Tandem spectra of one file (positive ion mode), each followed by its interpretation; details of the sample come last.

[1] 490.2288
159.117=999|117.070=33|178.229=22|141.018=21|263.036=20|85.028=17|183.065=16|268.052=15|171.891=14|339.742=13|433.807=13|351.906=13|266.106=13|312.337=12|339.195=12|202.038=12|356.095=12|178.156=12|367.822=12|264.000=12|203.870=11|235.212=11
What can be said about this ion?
C22H36NO11+; most likely C22H32O11 as [M+NH4]+. No structure assigned. A better scan would help confirm this. (p = 0.91). Collision energy 50.
Assigned peaks: m/z 159.117 C12H15+

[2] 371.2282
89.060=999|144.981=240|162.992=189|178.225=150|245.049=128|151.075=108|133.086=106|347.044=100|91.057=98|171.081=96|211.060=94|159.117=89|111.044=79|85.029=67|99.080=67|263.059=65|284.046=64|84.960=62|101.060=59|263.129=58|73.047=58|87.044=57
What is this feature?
Best ion formula, uncertain: C16H35O9+. (p = 0.57). Collision energy 40.
Assigned peaks: m/z 171.081 C12H11O+; m/z 159.117 C12H15+; m/z 151.075 C9H11O2+; m/z 133.086 C6H13O3+; m/z 111.044 C6H7O2+; m/z 101.060 C5H9O2+; m/z 99.080 C6H11O+; m/z 89.060 C4H9O2+; m/z 87.044 C4H7O2+; m/z 85.029 C4H5O2+

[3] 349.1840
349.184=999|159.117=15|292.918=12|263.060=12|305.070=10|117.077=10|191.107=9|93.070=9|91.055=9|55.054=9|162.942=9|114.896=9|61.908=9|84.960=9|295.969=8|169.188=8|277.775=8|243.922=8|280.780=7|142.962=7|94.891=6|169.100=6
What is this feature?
Best ion formula, uncertain: C14H30NaO8+. This ion alone may not settle the call. Collision energy 40.

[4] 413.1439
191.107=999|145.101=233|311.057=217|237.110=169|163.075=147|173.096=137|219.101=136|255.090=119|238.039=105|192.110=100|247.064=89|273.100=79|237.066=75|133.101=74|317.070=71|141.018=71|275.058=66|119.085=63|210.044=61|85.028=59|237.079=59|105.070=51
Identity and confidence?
Best ion formula, uncertain: C17H26NaO10+. A better scan would help confirm this. (p = 0.70). Collision energy 40.
Assigned peaks: m/z 237.110 C11H18NaO4+; m/z 219.101 C13H15O3+; m/z 191.107 C12H15O2+; m/z 173.096 C12H13O+; m/z 163.075 C10H11O2+; m/z 145.101 C11H13+; m/z 141.018 C6H5O4+; m/z 133.101 C10H13+; m/z 119.085 C9H11+; m/z 105.070 C8H9+; m/z 85.028 C4H5O2+

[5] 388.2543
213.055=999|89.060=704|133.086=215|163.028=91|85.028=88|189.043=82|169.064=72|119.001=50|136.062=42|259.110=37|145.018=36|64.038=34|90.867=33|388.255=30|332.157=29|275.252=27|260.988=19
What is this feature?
Best ion formula, uncertain: C16H38NO9+. Collision energy 40.

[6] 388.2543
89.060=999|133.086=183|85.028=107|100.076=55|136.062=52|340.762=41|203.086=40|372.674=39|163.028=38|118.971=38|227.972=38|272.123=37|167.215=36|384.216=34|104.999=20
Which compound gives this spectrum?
Likely Octaethylene glycol, OCCOCCOCCOCCOCCOCCOCCOCCO (C16H34O9, [M+NH4]+). (p = 0.83). Collision energy 40.
Structure candidates for C16H34O9 [M+NH4]+, most likely first: Octaethylene glycol, OCCOCCOCCOCCOCCOCCOCCOCCO (0.83); something else (0.17)
Assigned peaks: m/z 133.086 C6H13O3+ from *CCOCCOCCO; m/z 89.060 C4H9O2+ from *CCOCCO; m/z 85.028 C4H5O2+

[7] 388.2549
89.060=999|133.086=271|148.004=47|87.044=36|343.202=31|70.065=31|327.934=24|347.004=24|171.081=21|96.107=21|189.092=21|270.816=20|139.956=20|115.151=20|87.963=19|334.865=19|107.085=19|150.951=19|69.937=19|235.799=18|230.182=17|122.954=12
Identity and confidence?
Likely Octaethylene glycol, OCCOCCOCCOCCOCCOCCOCCOCCO (C16H34O9, [M+NH4]+). Class: Organooxygen compounds. (p = 0.87). Collision energy 40.
Structure candidates for C16H34O9 [M+NH4]+, most likely first: Octaethylene glycol, OCCOCCOCCOCCOCCOCCOCCOCCO (0.87); something else (0.13)
Assigned peaks: m/z 133.086 C6H13O3+ from *CCOCCOCCO; m/z 89.060 C4H9O2+ from *CCOCCO

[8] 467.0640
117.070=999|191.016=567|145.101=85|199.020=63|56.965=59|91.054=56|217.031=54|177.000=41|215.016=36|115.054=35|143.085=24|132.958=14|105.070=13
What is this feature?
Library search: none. No confident formula. Low-mass fragments fit 145.101 C11H13+, 117.070 C9H9+, 91.054 C7H7+. Collision energy 80.

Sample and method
Species named by the depositors: Homo sapiens
Study: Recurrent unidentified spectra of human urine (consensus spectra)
